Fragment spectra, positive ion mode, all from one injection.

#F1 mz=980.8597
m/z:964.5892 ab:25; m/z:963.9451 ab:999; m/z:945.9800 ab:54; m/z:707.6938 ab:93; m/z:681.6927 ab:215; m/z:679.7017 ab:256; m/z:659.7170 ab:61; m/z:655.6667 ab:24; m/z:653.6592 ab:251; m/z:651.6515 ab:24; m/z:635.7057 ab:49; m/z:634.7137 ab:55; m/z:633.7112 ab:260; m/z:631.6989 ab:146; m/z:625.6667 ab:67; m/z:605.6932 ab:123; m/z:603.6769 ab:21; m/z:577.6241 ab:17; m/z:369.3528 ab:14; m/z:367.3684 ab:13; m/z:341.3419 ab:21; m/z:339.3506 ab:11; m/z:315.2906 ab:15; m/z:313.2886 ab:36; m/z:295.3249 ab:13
Tentative composition C63H114NO6+. This scan alone may not settle the call. It comes off at 71.7 min.

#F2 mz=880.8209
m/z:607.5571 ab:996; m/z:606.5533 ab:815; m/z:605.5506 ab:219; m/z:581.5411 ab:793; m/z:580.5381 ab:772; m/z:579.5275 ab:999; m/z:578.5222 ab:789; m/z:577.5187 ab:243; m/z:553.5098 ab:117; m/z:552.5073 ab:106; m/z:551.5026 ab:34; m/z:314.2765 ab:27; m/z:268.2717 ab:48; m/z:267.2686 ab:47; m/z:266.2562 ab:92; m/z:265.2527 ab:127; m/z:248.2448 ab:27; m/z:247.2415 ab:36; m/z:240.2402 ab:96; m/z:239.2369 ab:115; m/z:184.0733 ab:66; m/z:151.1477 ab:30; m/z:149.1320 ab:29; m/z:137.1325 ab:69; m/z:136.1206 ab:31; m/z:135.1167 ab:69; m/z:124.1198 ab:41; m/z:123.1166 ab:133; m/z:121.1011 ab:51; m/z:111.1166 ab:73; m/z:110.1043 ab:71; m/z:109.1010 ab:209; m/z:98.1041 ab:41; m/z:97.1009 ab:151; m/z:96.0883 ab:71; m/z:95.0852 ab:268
Tentative composition C55H108NO6+. What was isolated is the M+2 isotope of that ion. It comes off at 71.8 min.

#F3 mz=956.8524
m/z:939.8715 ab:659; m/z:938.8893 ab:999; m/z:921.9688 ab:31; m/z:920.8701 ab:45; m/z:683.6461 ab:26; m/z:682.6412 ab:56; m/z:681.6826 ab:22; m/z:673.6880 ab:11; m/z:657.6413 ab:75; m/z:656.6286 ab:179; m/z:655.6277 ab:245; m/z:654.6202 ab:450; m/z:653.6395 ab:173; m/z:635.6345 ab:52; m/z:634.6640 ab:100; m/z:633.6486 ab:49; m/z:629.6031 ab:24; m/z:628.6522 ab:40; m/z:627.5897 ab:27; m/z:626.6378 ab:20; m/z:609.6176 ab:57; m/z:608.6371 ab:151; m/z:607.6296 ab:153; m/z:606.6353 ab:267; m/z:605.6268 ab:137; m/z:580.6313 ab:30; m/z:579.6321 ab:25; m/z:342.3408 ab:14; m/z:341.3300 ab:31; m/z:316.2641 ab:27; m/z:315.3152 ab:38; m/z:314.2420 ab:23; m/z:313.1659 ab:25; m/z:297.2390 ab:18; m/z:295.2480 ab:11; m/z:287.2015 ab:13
Tentative composition C61H112NO6+. What was isolated is the M+2 isotope of that ion. It comes off at 71.7 min.

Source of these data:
Sample origin: Homo sapiens
Instrument: LTQ Orbitrap Velos
Material: Calu-3 2B4 cells
Time: 3 hours
Treatment: icMERS-CoV infection
Method: lipidomics, positive mode
Study: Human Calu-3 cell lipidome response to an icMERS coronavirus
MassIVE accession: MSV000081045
